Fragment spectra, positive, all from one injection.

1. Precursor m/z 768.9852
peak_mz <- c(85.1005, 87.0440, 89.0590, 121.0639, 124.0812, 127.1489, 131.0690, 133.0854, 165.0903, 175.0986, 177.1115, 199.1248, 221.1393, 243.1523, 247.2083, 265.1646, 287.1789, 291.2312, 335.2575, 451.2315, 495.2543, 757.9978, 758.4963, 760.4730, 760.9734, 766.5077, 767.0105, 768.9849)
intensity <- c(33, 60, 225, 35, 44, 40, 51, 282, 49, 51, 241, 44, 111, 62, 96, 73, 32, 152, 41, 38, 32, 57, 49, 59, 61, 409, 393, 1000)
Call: Fragments with one fitting formula: 127.1489 C9H19+, 89.0590 C4H9O2+, 87.0440 C4H7O2+, 85.1005 C6H13+. Often a marker: 89.0590 (polyethylene glycol unit); isomers are possible. No confident formula. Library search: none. Retention 6.2 min.

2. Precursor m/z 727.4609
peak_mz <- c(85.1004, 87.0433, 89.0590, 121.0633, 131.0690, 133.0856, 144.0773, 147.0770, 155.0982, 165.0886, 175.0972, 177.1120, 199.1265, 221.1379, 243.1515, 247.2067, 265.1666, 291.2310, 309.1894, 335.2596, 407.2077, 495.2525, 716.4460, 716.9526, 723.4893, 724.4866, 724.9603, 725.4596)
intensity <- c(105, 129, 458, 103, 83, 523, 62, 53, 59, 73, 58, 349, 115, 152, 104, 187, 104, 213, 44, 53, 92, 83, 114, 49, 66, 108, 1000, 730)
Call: Fragments with one fitting formula: 89.0590 C4H9O2+, 87.0433 C4H7O2+, 85.1004 C6H13+. Often a marker: 89.0590 (polyethylene glycol unit); isomers are possible. No confident formula. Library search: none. Retention 6.2 min.

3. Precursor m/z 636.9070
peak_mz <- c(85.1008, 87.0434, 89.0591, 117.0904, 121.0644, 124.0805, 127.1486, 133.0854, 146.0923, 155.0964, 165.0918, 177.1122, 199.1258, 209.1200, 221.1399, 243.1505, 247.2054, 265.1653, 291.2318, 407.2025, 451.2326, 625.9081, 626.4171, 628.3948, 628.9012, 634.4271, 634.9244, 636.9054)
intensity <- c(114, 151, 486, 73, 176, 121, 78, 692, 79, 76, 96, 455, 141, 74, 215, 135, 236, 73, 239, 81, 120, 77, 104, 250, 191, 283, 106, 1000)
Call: Fragments with one fitting formula: 127.1486 C9H19+, 89.0591 C4H9O2+, 87.0434 C4H7O2+, 85.1008 C6H13+. Often a marker: 89.0591 (polyethylene glycol unit); isomers are possible. No confident formula. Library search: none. Retention 6.2 min.

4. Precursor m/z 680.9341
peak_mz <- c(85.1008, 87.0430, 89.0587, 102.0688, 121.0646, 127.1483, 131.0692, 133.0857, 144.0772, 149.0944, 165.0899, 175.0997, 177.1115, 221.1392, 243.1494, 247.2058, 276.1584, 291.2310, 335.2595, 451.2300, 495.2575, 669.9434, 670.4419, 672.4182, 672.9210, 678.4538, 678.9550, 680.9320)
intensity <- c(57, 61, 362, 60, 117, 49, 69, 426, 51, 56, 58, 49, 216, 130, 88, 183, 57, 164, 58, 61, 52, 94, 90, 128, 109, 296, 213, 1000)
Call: Fragments with one fitting formula: 127.1483 C9H19+, 89.0587 C4H9O2+, 87.0430 C4H7O2+, 85.1008 C6H13+. Often a marker: 89.0587 (polyethylene glycol unit); isomers are possible. No confident formula. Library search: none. Retention 6.2 min.

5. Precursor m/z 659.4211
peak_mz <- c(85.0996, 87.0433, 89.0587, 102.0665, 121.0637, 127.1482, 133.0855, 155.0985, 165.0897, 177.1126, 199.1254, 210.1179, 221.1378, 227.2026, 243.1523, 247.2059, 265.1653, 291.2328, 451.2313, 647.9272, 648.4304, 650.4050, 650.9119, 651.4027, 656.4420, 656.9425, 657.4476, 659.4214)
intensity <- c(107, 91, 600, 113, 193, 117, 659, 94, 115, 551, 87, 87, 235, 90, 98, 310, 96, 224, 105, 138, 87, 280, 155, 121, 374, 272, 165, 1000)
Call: Fragments with one fitting formula: 127.1482 C9H19+, 89.0587 C4H9O2+, 87.0433 C4H7O2+. Often a marker: 89.0587 (polyethylene glycol unit); isomers are possible. Tentative formulas, best first: C31H63O14+ (score 0.17, explains 56%). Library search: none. Retention 6.2 min.

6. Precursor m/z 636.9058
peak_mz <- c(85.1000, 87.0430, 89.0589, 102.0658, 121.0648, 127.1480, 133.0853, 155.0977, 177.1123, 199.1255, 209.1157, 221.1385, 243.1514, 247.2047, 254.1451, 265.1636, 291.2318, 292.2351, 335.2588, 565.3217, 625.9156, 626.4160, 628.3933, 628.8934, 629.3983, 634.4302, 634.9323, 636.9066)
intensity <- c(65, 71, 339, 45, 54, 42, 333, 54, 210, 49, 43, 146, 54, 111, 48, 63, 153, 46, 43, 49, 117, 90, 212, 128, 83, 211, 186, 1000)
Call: Fragments with one fitting formula: 127.1480 C9H19+, 121.0648 C8H9O+, 89.0589 C4H9O2+, 87.0430 C4H7O2+, 85.1000 C6H13+. Often a marker: 89.0589 (polyethylene glycol unit); isomers are possible. No confident formula. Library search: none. Retention 6.3 min.

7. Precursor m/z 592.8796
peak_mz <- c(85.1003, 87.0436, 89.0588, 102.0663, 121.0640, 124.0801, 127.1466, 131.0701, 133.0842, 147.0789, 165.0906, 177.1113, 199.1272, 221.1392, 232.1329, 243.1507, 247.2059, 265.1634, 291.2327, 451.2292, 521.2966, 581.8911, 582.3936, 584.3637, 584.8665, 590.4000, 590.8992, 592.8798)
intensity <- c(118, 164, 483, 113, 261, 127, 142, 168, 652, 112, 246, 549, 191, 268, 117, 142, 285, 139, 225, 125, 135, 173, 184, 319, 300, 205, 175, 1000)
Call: Fragments with one fitting formula: 89.0588 C4H9O2+, 87.0436 C4H7O2+, 85.1003 C6H13+. Often a marker: 89.0588 (polyethylene glycol unit); isomers are possible. No confident formula. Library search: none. Retention 6.3 min.

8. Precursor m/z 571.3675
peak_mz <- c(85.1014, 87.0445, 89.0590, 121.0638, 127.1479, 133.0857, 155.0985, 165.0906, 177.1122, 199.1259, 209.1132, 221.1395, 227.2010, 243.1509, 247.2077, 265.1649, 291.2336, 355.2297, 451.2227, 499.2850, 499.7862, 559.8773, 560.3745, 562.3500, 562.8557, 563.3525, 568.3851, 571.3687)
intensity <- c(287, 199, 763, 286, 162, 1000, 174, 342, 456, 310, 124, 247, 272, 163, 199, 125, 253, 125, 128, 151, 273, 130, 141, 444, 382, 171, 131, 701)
ion <- c("C6H13+", "C4H7O2+", "C4H9O2+", "C8H9O+", "C9H19+", "C6H13O3+", NA, "C10H13O2+", "C8H17O4+", NA, NA, NA, "C14H27O2+", NA, NA, "C12H25O6+", NA, "C16H35O8+", NA, NA, NA, NA, NA, NA, NA, NA, NA, "C27H55O12+ precursor")
Call: The ion is C27H55O12+. A better scan would help confirm this. Estimated probability 0.93. Retention 6.3 min.

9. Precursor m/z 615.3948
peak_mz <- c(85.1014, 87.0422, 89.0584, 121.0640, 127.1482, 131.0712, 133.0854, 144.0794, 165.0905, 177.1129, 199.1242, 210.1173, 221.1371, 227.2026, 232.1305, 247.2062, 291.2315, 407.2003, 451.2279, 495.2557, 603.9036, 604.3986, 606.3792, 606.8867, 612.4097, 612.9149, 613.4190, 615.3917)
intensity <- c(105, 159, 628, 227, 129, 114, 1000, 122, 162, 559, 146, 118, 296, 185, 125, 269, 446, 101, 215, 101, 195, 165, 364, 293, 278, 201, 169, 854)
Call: Best ion formula, uncertain: C29H59O13+. A better scan would help confirm this. Retention 6.3 min.

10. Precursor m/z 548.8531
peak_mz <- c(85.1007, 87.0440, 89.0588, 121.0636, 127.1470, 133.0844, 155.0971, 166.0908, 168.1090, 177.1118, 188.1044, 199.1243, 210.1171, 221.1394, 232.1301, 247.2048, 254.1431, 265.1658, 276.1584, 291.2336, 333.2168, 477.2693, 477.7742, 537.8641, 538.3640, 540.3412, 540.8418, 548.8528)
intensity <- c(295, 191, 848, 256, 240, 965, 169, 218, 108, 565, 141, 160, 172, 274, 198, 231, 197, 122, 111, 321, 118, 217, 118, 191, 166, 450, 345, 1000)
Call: Fragments with one fitting formula: 127.1470 C9H19+, 89.0588 C4H9O2+, 87.0440 C4H7O2+, 85.1007 C6H13+. Often a marker: 89.0588 (polyethylene glycol unit); isomers are possible. No confident formula. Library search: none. Retention 6.3 min.

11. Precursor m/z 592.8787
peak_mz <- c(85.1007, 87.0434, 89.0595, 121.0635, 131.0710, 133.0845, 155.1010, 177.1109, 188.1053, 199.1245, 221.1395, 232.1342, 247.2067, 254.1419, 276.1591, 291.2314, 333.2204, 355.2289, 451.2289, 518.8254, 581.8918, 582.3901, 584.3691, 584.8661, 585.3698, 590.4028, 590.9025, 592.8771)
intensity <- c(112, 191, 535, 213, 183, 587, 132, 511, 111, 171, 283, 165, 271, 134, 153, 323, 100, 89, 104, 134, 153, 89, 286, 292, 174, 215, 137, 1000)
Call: Fragments with one fitting formula: 131.0710 C6H11O3+, 89.0595 C4H9O2+, 87.0434 C4H7O2+, 85.1007 C6H13+. Often a marker: 89.0595 (polyethylene glycol unit); isomers are possible. No confident formula. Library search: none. Retention 6.3 min.

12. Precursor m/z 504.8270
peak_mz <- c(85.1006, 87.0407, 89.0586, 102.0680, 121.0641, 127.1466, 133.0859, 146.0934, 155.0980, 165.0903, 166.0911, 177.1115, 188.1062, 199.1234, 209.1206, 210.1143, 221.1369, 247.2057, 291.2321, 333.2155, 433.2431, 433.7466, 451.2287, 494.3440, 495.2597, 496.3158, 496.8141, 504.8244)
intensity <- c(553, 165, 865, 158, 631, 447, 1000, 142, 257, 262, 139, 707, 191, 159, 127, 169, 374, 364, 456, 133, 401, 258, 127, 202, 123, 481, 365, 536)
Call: Fragments with one fitting formula: 133.0859 C6H13O3+, 89.0586 C4H9O2+, 85.1006 C6H13+. Often a marker: 133.0859 (polyethylene glycol unit), 89.0586 (polyethylene glycol unit); isomers are possible. No confident formula. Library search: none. Retention 6.3 min.

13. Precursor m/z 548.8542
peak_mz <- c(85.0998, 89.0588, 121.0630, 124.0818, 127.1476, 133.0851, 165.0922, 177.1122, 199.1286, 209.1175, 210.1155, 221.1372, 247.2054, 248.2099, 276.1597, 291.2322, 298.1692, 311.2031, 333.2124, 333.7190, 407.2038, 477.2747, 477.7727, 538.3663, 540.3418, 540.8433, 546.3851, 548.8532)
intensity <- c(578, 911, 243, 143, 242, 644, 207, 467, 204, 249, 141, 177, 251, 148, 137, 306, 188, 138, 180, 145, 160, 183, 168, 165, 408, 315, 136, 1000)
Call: Fragments with one fitting formula: 127.1476 C9H19+, 89.0588 C4H9O2+. Often a marker: 89.0588 (polyethylene glycol unit); isomers are possible. No confident formula. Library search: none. Retention 6.3 min.

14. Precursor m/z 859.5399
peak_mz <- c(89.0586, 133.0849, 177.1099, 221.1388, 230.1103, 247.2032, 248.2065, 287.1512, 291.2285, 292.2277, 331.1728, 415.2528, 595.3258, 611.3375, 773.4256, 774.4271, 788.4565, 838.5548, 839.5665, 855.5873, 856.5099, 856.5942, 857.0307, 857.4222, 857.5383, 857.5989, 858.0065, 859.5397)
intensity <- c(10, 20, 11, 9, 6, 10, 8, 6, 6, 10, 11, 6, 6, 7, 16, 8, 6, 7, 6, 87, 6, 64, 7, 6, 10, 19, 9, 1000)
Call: Best ion formula, uncertain: C43H80NaO15+. Retention 6.3 min.

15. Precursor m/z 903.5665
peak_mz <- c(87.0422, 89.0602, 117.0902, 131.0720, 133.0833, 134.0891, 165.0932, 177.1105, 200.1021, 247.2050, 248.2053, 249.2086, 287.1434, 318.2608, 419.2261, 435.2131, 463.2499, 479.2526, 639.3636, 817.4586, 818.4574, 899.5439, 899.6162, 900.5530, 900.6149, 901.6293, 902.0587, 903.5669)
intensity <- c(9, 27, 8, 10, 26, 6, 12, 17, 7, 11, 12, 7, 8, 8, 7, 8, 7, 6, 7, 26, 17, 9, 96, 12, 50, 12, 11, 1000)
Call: Best ion formula, uncertain: C45H84NaO16+. This ion alone may not settle the call. Retention 6.3 min.

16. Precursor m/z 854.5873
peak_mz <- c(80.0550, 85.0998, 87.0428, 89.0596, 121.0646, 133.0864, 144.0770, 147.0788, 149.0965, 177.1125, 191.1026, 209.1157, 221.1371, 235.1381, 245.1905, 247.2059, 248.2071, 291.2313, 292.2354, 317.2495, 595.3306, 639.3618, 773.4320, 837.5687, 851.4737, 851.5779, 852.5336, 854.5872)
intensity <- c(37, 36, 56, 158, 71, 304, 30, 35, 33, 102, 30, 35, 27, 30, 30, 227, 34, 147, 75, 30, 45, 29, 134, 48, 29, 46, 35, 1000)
ion <- c(NA, NA, NA, "C4H9O2+", "C8H9O+", "C6H13O3+", NA, NA, "C10H13O+", "C8H17O4+", NA, "C12H17O3+", "C10H21O5+", NA, "C17H25O+", "C17H27O+", NA, "C19H31O2+", NA, NA, "C28H51O13+", NA, NA, NA, NA, NA, NA, "C43H84NO15+ precursor")
Call: Ion C43H84NO15+, likely [M+NH4]+ of C43H80O15; structure open. Estimated probability 0.75. Retention 6.3 min.
Candidates for C43H80O15 [M+NH4]+, with the chance of each: 0.41 CCCCCCCCCc1ccc(OCCOCCOCCOCCOCCOCCOCCOCCOCCOCCOCCOCCOCCOCCO)cc1 | 0.19 CCCCCCC(C)(C)c1ccc(OCCOCCOCCOCCOCCOCCOCCOCCOCCOCCOCCOCCOCCOCCO)cc1 | 0.40 not listed

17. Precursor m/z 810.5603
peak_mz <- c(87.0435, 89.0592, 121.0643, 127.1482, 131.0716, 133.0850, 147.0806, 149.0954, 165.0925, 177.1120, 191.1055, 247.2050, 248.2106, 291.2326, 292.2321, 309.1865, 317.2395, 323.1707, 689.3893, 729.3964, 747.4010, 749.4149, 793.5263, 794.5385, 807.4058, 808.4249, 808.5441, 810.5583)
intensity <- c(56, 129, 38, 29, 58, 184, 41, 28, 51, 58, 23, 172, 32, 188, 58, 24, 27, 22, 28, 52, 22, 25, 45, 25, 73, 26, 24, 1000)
ion <- c("C4H7O2+", "C4H9O2+", "C8H9O+", "C9H19+", NA, "C6H13O3+", "C10H11O+", "C10H13O+", NA, "C8H17O4+", "C12H15O2+", "C17H27O+", NA, "C19H31O2+", NA, NA, NA, "C14H27O8+", NA, NA, NA, NA, "C41H77O14+ loss of NH3", NA, NA, NA, NA, "C41H80NO14+ precursor")
Call: [M+NH4]+ of C41H76O14; a weak lead is CCCCCCCCCc1ccc(OCCOCCOCCOCCOCCOCCOCCOCCOCCOCCOCCOCCOCCO)cc1 or something close to it. Estimated probability 0.52. Retention 6.3 min.
Candidates for C41H76O14 [M+NH4]+, with the chance of each: 0.22 CCCCCCCCCc1ccc(OCCOCCOCCOCCOCCOCCOCCOCCOCCOCCOCCOCCOCCO)cc1 | 0.05 CCCCCCC(C)(C)c1ccc(OCCOCCOCCOCCOCCOCCOCCOCCOCCOCCOCCOCCOCCO)cc1 | 0.05 CCC(C)CCC(CC)c1ccc(OCCOCCOCCOCCOCCOCCOCCOCCOCCOCCOCCOCCOCCO)cc1 | 0.03 CCCCCC(C)(CC)c1ccc(OCCOCCOCCOCCOCCOCCOCCOCCOCCOCCOCCOCCOCCO)cc1 | 0.65 not listed

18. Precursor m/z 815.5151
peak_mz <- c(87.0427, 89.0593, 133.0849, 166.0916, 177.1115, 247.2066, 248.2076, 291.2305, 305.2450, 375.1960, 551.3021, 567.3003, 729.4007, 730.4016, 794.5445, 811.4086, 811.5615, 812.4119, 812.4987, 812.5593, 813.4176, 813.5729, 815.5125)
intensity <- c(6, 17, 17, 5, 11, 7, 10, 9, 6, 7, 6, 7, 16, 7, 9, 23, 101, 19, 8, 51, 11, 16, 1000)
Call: Best ion formula, uncertain: C41H76NaO14+. This ion alone may not settle the call. Retention 6.3 min.

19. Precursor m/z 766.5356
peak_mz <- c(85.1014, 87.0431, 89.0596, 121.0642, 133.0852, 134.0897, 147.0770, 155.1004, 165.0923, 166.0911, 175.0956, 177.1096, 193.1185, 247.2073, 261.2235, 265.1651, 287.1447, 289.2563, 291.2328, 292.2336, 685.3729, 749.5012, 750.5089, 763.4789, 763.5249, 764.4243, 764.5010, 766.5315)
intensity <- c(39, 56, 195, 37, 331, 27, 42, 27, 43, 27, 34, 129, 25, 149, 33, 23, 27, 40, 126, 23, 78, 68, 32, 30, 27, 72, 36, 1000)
ion <- c("C6H13+", "C4H7O2+", "C4H9O2+", "C8H9O+", "C6H13O3+", NA, NA, NA, NA, NA, "C8H15O4+", NA, NA, NA, NA, "C12H25O6+", NA, NA, "C19H31O2+", NA, NA, "C39H73O13+ loss of NH3", NA, NA, NA, NA, NA, "C39H76NO13+ precursor")
Call: Best ion formula, uncertain: C39H76NO13+. Estimated probability 0.59. Retention 6.3 min.
Candidates for C39H72O13 [M+NH4]+, with the chance of each: 0.48 CCCCCCCCCc1ccc(OCCOCCOCCOCCOCCOCCOCCOCCOCCOCCOCCOCCO)cc1 | 0.52 not listed

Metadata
Sample origin: Homo sapiens
Instrument: maXis impact HD
Study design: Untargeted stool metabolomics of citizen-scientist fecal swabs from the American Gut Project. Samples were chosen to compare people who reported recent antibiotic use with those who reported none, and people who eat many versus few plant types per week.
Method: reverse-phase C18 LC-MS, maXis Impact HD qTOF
Material: stool (fecal swab)
Extract: 90% ethanol-water
Study: American Gut Phase 1 - Metabolomics
MassIVE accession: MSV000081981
